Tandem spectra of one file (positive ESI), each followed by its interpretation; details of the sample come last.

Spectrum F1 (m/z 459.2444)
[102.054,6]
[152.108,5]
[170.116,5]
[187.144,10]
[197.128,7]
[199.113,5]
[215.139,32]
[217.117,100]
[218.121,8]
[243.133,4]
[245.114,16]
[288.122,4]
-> Ion C20H35N4O8+, likely [M+H]+ of C20H34N4O8; structure open. Likely class: Polypeptides. Estimated probability 0.88. It comes off at 1.7 min.
Ranked candidates for C20H34N4O8 [M+H]+: CCC(C)C(NC(=O)C(N)CCC(=O)O)C(=O)N1CCCC1C(=O)NC(C(=O)O)C(C)O (in silico) 16% | CC(C)CC(NC(=O)C(N)CCC(=O)O)C(=O)N1CCCC1C(=O)NC(C(=O)O)C(C)O (in silico) 4% | other 80%
Annotated peaks: 243.133 C11H19N2O4+ | 217.117 C9H17N2O4+ | 215.139 C10H19N2O3+ | 197.128 C10H17N2O2+ | 187.144 C9H19N2O2+ | 170.116 C9H16NO2+ | 152.108 C9H14NO+ | 102.054 C4H8NO2+

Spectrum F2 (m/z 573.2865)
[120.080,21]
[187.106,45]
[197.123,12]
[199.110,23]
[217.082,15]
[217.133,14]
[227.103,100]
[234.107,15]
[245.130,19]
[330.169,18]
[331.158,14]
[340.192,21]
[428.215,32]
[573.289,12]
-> Ion C24H41N6O10+, likely [M+H]+ of C24H40N6O10; structure open. Estimated probability 0.89. It comes off at 1.7 min.
Annotated peaks: 573.289 precursor | 340.192 C14H30NO8+ | 330.169 C19H24NO4+ | 245.130 C19H17+ | 234.107 C8H16N3O5+ | 217.133 C13H17N2O+ | 199.110 C14H15O+ | 197.123 C5H17N4O4+ | 120.080 C8H10N+

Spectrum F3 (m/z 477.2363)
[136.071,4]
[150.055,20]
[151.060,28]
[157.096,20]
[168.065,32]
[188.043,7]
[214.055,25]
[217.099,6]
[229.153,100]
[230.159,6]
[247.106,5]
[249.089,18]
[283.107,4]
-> Ion C20H37N4O7S+, likely [M+H]+ of C20H36N4O7S; structure open. Likely class: Polypeptides. Estimated probability 0.87. It comes off at 1.8 min.
Ranked candidates for C20H36N4O7S [M+H]+: CCC(C)C(NC(=O)C1CCCN1C(=O)C(CCS(C)=O)NC(=O)C(N)C(C)O)C(=O)O (in silico) 8% | CC(C)CC(NC(=O)C1CCCN1C(=O)C(CCS(C)=O)NC(=O)C(N)C(C)O)C(=O)O (in silico) 3% | other 89%
Annotated peaks: 283.107 C8H19N4O5S+ | 247.106 C13H15N2O3+ | 229.153 C11H21N2O3+ | 188.043 C9H6N3O2+ | 168.065 C8H10NO3+ | 157.096 C7H13N2O2+ | 150.055 C8H8NO2+ | 136.071 C3H10N3O3+

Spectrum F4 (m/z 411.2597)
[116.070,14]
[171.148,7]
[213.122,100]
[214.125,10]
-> [M+H]+ of C20H34N4O5; probably CC(C)C(N)C(=O)NC(C(=O)N1CCCC1C(=O)N1CCCC1C(=O)O)C(C)C or a near isomer. Likely class: Polypeptides. Estimated probability 0.78. It comes off at 1.8 min.
Ranked candidates for C20H34N4O5 [M+H]+: CC(C)C(N)C(=O)NC(C(=O)N1CCCC1C(=O)N1CCCC1C(=O)O)C(C)C 78% | other 22%
Annotated peaks: 213.122 C10H17N2O3+ | 171.148 C9H19N2O+ | 116.070 C5H10NO2+

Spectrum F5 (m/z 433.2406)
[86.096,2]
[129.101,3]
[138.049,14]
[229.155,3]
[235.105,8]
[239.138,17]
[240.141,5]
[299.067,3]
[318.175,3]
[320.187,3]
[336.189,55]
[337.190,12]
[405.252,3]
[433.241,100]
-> Tentatively CC(C)C(N)C(=O)NC(C(=O)N1CCCC1C(=O)N1CCCC1C(=O)O)C(C)C or a related isomer (C20H34N4O5, [M+Na]+). Likely class: Polypeptides. Estimated probability 0.60. It comes off at 1.9 min.
Ranked candidates for C20H34N4O5 [M+Na]+: CC(C)C(N)C(=O)NC(C(=O)N1CCCC1C(=O)N1CCCC1C(=O)O)C(C)C 60% | other 40%
Annotated peaks: 433.241 precursor | 320.187 C18H26NO4+ | 318.175 C15H25N3NaO3+ | 129.101 C6H13N2O+ | 86.096 C5H12N+

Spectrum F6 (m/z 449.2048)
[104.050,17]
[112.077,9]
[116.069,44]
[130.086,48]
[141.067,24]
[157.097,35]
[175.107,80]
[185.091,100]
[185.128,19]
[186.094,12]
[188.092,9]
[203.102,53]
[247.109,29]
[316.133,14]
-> Tentatively CSCCC(NC(=O)C(NC(=O)C(N)C(C)O)C(C)O)C(=O)N1CCCC1C(=O)O or a related isomer (C18H32N4O7S, [M+H]+). Likely class: Carboxylic acids and derivatives. Estimated probability 0.58. It comes off at 1.9 min.
Ranked candidates for C18H32N4O7S [M+H]+: CSCCC(NC(=O)C(NC(=O)C(N)C(C)O)C(C)O)C(=O)N1CCCC1C(=O)O 58% | other 42%
Annotated peaks: 247.109 C10H19N2O3S+ | 203.102 C8H15N2O4+ | 188.092 C8H14NO4+ | 185.128 C9H17N2O2+ | 185.091 C8H13N2O3+ | 175.107 C7H15N2O3+ | 157.097 C7H13N2O2+ | 130.086 C6H12NO2+ | 116.069 C5H10NO2+ | 104.050 C7H6N+

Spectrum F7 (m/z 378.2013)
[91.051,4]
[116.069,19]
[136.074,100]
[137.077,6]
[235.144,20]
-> [M+H]+ of C19H27N3O5; probably Tyr-Val-Pro, CC(C)C(NC(=O)C(N)Cc1ccc(O)cc1)C(=O)N1CCCC1C(=O)O or a near isomer. Likely class: Carboxylic acids and derivatives. Estimated probability 0.79. It comes off at 2.0 min.
Ranked candidates for C19H27N3O5 [M+H]+: Tyr-Val-Pro, CC(C)C(NC(=O)C(N)Cc1ccc(O)cc1)C(=O)N1CCCC1C(=O)O 79% | other 21%
Annotated peaks: 235.144 C13H19N2O2+ | 136.074 C8H10NO+ | 116.069 C5H10NO2+ | 91.051 C2H7N2O2+

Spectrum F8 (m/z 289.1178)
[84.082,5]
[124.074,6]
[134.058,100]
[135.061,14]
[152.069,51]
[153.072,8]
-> Tentative composition C15H17N2O4+. Estimated probability 0.68. It comes off at 2.0 min.
Ranked candidates for C15H16N2O4 [M+H]+: Cc1ncc(CO)c(CNc2ccc(C(=O)O)cc2)c1O 8% | Cc1ncc(CO)c(CNc2ccccc2C(=O)O)c1O 3% | other 89%
Annotated peaks: 152.069 C8H10NO2+ | 134.058 C8H8NO+ | 124.074 C7H10NO+

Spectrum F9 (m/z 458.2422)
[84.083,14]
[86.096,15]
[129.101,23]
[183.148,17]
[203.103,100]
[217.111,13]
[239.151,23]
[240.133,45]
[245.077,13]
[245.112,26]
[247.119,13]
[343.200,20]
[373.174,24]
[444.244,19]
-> Fragments with one fitting formula: 86.096 C5H12N+. Possible markers: 86.096 (leucine or isoleucine immonium). No formula scored well. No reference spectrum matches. It comes off at 2.0 min.

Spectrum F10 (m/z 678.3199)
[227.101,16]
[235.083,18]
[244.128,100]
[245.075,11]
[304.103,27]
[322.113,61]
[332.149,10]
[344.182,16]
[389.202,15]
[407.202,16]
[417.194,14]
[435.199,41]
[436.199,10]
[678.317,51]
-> Tentative composition C29H44N9O10+. This scan alone may not settle the call. Estimated probability 0.83. It comes off at 2.0 min.
Annotated peaks: 678.317 precursor | 235.083 C10H11N4O3+

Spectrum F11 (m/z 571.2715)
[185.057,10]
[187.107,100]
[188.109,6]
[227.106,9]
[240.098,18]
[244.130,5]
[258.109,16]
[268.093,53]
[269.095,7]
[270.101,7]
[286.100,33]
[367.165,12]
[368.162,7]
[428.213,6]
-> Ion C24H39N6O10+, likely [M+H]+ of C24H38N6O10; structure open. Estimated probability 0.79. It comes off at 2.0 min.
Annotated peaks: 368.162 C13H26N3O9+ | 367.165 C21H23N2O4+ | 268.093 C11H14N3O5+ | 240.098 C10H14N3O4+ | 227.106 C15H15O2+ | 187.107 C8H15N2O3+ | 185.057 C8H5N6+

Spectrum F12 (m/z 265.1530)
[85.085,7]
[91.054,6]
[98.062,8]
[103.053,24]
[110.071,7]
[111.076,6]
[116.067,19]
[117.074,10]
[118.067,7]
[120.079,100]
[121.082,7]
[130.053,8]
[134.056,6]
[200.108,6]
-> Ion C14H21N2O3+, likely [M+H]+ of C14H20N2O3; structure open. Likely class: Carboxylic acids and derivatives. Estimated probability 0.84. It comes off at 2.1 min.
Annotated peaks: 120.079 C8H10N+ | 103.053 C8H7+ | 91.054 C7H7+

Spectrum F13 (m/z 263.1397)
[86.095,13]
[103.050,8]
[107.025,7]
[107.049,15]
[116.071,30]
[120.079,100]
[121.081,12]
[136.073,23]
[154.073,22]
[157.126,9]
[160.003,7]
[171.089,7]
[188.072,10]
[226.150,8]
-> Ion C14H19N2O3+, likely [M+H]+ of C14H18N2O3; structure open. Likely class: Carboxylic acids and derivatives. Estimated probability 0.82. It comes off at 2.1 min.
Annotated peaks: 171.089 C11H11N2+ | 120.079 C8H10N+ | 116.071 C5H10NO2+ | 107.049 C7H7O+ | 103.050 C3H7N2O2+ | 86.095 C5H12N+

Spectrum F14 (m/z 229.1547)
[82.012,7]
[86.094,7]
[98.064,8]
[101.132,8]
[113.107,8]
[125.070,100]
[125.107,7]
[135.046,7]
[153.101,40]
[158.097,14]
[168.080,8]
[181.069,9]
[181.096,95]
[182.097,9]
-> Tentative composition C11H21N2O3+. May be an in-source fragment. Estimated probability 0.78. It comes off at 2.2 min.
Annotated peaks: 181.096 C9H13N2O2+ | 153.101 C8H13N2O+ | 125.107 C7H13N2+ | 125.070 C6H9N2O+ | 113.107 C6H13N2+ | 101.132 C7H17+

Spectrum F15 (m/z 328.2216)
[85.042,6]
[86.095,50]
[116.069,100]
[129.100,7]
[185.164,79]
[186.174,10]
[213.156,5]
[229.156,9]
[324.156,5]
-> Ion C16H30N3O4+, likely [M+H]+ of C16H29N3O4; structure open. Likely class: Carboxylic acids and derivatives. Estimated probability 0.94. It comes off at 2.2 min.
Ranked candidates for C16H29N3O4 [M+H]+: Val-Leu-Pro, CC(C)CC(NC(=O)C(N)C(C)C)C(=O)N1CCCC1C(=O)O 5% | Val-Ile-Pro, CCC(C)C(NC(=O)C(N)C(C)C)C(=O)N1CCCC1C(=O)O 5% | other 90%
Annotated peaks: 185.164 C10H21N2O+ | 129.100 C6H13N2O+ | 116.069 C5H10NO2+ | 86.095 C5H12N+

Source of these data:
Sample origin: Staphylococcus aureus
MS platform: impact
Sample: strain: LAC; method: positive polarity, MS2; time: 0.5 h; medium: RPMI + 10% LB
Data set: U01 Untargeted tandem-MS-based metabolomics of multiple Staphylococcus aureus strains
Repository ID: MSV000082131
